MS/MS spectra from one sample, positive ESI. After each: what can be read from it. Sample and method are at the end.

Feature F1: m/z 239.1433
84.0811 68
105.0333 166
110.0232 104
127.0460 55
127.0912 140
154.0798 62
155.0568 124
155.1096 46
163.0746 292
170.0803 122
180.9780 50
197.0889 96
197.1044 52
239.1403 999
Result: No formula scored well. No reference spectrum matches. Observed at 2.5 min.

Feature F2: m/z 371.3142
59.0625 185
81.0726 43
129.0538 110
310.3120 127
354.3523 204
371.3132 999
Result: Ion formula probably C22H43O4+. The call may need more than this one scan. Observed at 2.7 min.

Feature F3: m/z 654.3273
337.0200 22
393.0871 30
525.1796 120 C25H35O8P2+
581.2426 379 C29H43O8P2+ (C4H11N lost)
637.3047 999 C33H51O8P2+ (NH3 lost)
654.3283 248 precursor
Result: Ion formula probably C33H54NO8P2+. Estimated probability 0.51. Observed at 2.6 min.
Structure candidates for C33H50O8P2 [M+NH4]+, most likely first: CC(C)(C)c1ccc(OP2(=O)OCC3(CO2)COP(=O)(Oc2ccc(C(C)(C)C)cc2C(C)(C)C)OC3)c(C(C)(C)C)c1, p=0.38 | something else, p=0.62

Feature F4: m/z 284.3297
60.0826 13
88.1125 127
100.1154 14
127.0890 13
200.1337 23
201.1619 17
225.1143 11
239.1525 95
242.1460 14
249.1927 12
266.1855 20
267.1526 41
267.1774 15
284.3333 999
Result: Ion formula probably C19H42N+. Observed at 2.6 min.

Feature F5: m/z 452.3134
133.0878 22
239.1454 65
280.3012 201 C19H38N+
298.3112 131 C19H40NO+
310.1711 42
353.3115 27
378.2830 29
392.1705 54
392.1907 16
434.3051 106 C22H45NO5P+ (H2O lost)
435.3321 17
435.3644 48
435.3810 16
452.3154 999 precursor
Result: Ion C22H47NO6P+, likely [M+H]+ of C22H46NO6P; structure open. A better scan would help confirm this. Estimated probability 0.78. Observed at 2.3 min.

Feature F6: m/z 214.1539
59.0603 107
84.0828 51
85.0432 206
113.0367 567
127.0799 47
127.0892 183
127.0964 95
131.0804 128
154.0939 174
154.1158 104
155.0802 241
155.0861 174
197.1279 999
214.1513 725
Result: Mass differences fit NH3 to 197.1279, C3H9N to 155.0802. By mass alone: 131.0804 C5H11N2O2+, 59.0603 C2H7N2+. No formula scored well. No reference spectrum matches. Observed at 2.6 min.

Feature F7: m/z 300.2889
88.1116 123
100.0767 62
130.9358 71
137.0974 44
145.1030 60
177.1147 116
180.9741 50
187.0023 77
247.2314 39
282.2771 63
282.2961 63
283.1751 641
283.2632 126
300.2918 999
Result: Ion C18H38NO2+, likely [M+H]+ of C18H37NO2; structure open. Observed at 2.4 min.

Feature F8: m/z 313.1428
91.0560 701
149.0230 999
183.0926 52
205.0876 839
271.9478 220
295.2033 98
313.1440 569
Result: Ion formula C19H21O4+; adduct and structure open. A better scan would help confirm this. Observed at 2.4 min.

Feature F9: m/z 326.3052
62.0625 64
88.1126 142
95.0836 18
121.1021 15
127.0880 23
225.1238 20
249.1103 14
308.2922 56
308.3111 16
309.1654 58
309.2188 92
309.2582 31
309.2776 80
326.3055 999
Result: Ion C20H40NO2+, likely [M+H]+ of C20H39NO2; structure open. Observed at 2.5 min.

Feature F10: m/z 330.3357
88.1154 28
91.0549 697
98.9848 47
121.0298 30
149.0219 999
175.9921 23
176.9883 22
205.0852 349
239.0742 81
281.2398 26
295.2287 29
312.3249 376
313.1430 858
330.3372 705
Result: Ion formula probably C20H44NO2+. Much of the strong signal is not assigned to this ion. Observed at 2.7 min.

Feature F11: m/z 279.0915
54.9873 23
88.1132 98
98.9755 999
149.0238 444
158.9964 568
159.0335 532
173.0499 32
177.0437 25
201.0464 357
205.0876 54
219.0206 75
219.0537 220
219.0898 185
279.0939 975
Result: Reads as metal adduct ion. Estimated probability 0.56. Observed at 2.5 min.

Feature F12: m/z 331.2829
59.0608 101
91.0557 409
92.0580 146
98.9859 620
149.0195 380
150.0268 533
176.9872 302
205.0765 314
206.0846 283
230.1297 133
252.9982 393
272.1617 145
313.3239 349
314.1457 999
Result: Ion formula probably C19H39O4+. A better scan would help confirm this. Much of the strong signal is not assigned to this ion. Observed at 2.7 min.

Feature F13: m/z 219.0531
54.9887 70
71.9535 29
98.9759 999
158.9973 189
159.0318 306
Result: Reads as metal adduct ion. Estimated probability 0.60. Observed at 2.7 min.

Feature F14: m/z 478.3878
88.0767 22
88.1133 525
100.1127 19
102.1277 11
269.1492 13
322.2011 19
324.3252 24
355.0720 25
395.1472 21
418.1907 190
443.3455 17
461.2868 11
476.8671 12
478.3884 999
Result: Ion formula C29H52NO4+; adduct and structure open. A better scan would help confirm this. Observed at 2.4 min.

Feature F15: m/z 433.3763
123.1165 38 C9H15+
294.2403 51
294.2507 25
360.2908 289 C23H38NO2+ (C4H11N lost)
373.2236 28
377.2177 57
433.3787 999 precursor
Result: Ion formula probably C27H49N2O2+. A better scan would help confirm this. Estimated probability 0.69. Observed at 2.7 min.

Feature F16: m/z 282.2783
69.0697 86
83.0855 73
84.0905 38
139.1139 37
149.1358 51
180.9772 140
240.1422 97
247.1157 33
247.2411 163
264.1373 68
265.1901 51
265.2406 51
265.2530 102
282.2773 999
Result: Ion C18H36NO+, likely [M+H]+ of C18H35NO; structure open. Observed at 2.6 min.

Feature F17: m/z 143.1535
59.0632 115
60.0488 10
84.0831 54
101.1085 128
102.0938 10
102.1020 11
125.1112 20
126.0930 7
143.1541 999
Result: Ion formula probably C8H19N2+. The call may need more than this one scan. Observed at 2.6 min.

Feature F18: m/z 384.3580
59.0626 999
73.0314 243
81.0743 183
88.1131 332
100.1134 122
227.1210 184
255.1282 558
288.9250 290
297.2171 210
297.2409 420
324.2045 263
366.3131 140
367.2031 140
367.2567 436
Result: By mass alone: 88.1131 C5H14N+. No formula scored well. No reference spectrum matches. Observed at 2.5 min.

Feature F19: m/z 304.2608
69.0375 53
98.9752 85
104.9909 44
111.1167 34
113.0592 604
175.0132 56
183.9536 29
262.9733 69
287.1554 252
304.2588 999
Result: Ion formula probably C18H35NNaO+. Another ion of the same compound would help confirm this. Observed at 2.6 min.

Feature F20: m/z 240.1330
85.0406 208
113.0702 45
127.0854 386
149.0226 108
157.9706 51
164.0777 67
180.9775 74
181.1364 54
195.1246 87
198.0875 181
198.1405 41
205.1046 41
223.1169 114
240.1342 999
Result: Mass differences fit C3H6 to 198.0875. Ranked ion formulas (unconfirmed): C11H18N3O3+ (score 0.55, explains 41%). The first would be C11H17N3O3 as [M+H]+. Under C11H18N3O3+: fragments: 198.0875 C8H12N3O3+, 127.0854 C6H11N2O+, 113.0702 C5H9N2O+, 85.0406 C3H5N2O+. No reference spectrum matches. Observed at 2.4 min.

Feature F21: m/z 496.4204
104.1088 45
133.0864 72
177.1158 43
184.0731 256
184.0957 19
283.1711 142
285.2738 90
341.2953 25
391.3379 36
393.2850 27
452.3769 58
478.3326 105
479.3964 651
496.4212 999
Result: Mass differences fit NH3 to 479.3964. By mass alone: 133.0864 C6H13O3+. No formula scored well. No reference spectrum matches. Observed at 2.5 min.

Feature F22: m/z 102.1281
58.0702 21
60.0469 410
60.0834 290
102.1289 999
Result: Ion formula probably C6H16N+. Observed at 2.7 min.

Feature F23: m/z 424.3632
88.1148 77
89.0596 51
133.0878 201
177.1106 102
215.9995 56
236.1379 59
239.1476 999 C10H23O6+
295.1691 49
323.2138 52
337.2259 147
407.2392 58
407.2634 194
407.3357 616 C22H47O6+ (NH3 lost)
424.3663 583 precursor
Result: Ion formula C22H50NO6+; adduct and structure open. A better scan would help confirm this. Estimated probability 0.96. Observed at 2.8 min.

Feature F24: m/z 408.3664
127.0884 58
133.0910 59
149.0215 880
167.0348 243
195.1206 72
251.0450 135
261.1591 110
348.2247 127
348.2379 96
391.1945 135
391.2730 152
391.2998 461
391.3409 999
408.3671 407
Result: Ion formula C22H50NO5+; adduct and structure open. A better scan would help confirm this. Observed at 2.7 min.

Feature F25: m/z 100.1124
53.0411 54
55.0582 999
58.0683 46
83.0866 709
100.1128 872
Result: Ion formula C6H14N+; adduct and structure open. Observed at 2.7 min.

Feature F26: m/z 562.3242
86.1003 13
88.1129 9 C5H14N+
104.1121 38
441.2014 20
502.2513 25
503.2512 195 C23H45KO7P+ (C3H9N lost)
506.2791 29
562.3284 999 precursor
Result: Ion C26H54KNO7P+, likely [M+K]+ of C26H54NO7P; structure open. Estimated probability 0.86. Observed at 2.5 min.

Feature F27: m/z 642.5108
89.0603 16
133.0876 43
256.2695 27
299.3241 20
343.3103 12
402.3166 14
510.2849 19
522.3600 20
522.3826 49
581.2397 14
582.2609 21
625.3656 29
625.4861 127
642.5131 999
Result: Mass differences fit NH3 to 625.4861. By mass alone: 89.0603 C4H9O2+. No formula scored well. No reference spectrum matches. Observed at 2.8 min.

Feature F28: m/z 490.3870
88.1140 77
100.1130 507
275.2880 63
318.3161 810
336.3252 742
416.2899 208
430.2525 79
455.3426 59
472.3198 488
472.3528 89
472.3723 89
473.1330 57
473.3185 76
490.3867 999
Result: Ranked ion formulas (unconfirmed): C30H52NO4+ (score 0.53, explains 57%). The first would be C30H51NO4 as [M+H]+. Under C30H52NO4+: fragments: 336.3252 C22H42NO+, 318.3161 C22H40N+, 100.1130 C6H14N+. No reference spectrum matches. Observed at 2.4 min.

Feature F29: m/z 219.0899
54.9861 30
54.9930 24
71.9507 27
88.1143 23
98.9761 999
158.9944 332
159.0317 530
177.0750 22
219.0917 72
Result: Reads as metal adduct ion. Estimated probability 0.71. Observed at 2.6 min.

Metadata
Sample: run type: pooled QC
Dataset: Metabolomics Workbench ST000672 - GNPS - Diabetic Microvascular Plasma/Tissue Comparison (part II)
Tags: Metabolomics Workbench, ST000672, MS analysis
